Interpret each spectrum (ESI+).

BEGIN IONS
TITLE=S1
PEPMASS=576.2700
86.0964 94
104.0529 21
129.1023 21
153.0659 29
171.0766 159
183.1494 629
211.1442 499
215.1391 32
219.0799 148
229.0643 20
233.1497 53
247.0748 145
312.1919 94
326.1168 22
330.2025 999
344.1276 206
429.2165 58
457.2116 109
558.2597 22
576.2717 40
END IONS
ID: Best ion formula, uncertain: C24H42N5O9S+. Retention 259 s.
Assigned peaks: m/z 86.0964 C5H12N+; m/z 171.0766 C7H11N2O3+; m/z 183.1494 C10H19N2O+; m/z 211.1442 C11H19N2O2+; m/z 233.1497 C10H21N2O4+; m/z 312.1919 C15H26N3O4+; m/z 330.2025 C15H28N3O5+; m/z 344.1276 C14H22N3O5S+; m/z 429.2165 C19H33N4O5S+; m/z 457.2116 C20H33N4O6S+; m/z 576.2717 C24H42N5O9S+ (precursor)

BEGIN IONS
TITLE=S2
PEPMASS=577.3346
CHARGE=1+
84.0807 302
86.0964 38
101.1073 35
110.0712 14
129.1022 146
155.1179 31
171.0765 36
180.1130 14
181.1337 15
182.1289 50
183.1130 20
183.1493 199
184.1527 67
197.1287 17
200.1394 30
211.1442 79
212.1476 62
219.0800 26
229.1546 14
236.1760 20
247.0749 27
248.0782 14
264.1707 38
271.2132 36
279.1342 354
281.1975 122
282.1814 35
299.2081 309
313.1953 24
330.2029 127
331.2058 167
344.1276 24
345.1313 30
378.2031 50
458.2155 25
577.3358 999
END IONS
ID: Fragments with one fitting formula: 171.0765 C7H11N2O3+, 155.1179 C8H15N2O+, 129.1022 C6H13N2O+, 101.1073 C5H13N2+, 86.0964 C5H12N+, 84.0807 C5H10N+. Often a marker: 84.0807 (lysine or pipecolate immonium); isomers are possible. Retention 259 s.

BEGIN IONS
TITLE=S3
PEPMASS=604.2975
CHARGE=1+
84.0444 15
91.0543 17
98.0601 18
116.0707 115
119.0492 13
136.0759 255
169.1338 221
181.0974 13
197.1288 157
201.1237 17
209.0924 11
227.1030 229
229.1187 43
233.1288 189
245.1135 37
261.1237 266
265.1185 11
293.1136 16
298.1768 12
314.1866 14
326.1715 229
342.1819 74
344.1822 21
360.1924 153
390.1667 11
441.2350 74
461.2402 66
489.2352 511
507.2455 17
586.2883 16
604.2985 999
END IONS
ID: Likely beta-casochemotide-1, CC(C)C(NC(=O)C1CCCN1C(=O)C(N)Cc1ccc(O)cc1)C(=O)NC(CCC(=O)O)C(=O)N1CCCC1C(=O)O or a close isomer (C29H41N5O9, [M+H]+). Likely class: Polypeptides. Retention 259 s.
Candidates for C29H41N5O9 [M+H]+, with the chance of each: beta-casochemotide-1, CC(C)C(NC(=O)C1CCCN1C(=O)C(N)Cc1ccc(O)cc1)C(=O)NC(CCC(=O)O)C(=O)N1CCCC1C(=O)O, p=79%; something else, p=21%
Assigned peaks: m/z 116.0707 C5H10NO2+; m/z 136.0759 C8H10NO+; m/z 169.1338 C9H17N2O+; m/z 197.1288 C10H17N2O2+; m/z 227.1030 C10H15N2O4+; m/z 229.1187 C10H17N2O4+; m/z 233.1288 C13H17N2O2+; m/z 245.1135 C10H17N2O5+; m/z 261.1237 C14H17N2O3+; m/z 326.1715 C15H24N3O5+; m/z 344.1822 C15H26N3O6+; m/z 604.2985 C29H42N5O9+ (precursor)

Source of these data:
Species: Bifidobacterium longum
MS platform: Orbitrap Fusion Lumos
Study design: Bifidobacterium longum was grown for 8 hours with or without a bile salt hydrolase inhibitor (GR-7) and with cholic acid and deoxycholic acid. The study examines how inhibiting bile salt hydrolase changes the metabolome, with media and blank controls.
Preparation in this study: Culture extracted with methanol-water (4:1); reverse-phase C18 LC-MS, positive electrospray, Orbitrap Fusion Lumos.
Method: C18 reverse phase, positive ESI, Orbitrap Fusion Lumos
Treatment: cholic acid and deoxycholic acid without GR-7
Extract: methanol-water (4:1)
Material: culture
Time: 8 hours
Title: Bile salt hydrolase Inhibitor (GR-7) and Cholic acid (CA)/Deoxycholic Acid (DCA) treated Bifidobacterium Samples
Tags: Bifidobacterium, Bile Acids, GR-7
